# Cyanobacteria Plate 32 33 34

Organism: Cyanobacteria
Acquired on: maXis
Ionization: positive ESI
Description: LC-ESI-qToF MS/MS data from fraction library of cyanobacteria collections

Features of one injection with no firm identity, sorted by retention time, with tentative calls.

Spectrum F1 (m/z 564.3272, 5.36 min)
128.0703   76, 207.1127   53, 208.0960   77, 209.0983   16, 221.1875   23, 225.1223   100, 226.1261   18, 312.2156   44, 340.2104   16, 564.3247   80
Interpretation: No formula scored well. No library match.

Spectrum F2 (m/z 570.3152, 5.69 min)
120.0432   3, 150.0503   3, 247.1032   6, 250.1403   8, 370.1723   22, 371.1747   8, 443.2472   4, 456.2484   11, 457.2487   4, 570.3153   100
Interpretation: Fragments: 370.1723 C18H25N3NaO4+, 150.0503 C3H8N3O4+, 120.0432 C7H6NO+. Best ion formula, uncertain: C29H45N3NaO7+.

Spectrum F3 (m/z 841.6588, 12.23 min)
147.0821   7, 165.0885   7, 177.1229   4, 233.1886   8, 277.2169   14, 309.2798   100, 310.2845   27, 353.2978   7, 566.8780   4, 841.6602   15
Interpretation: Best ion formula, uncertain: C48H90NO10+. The selected precursor is its M+1 isotope peak.
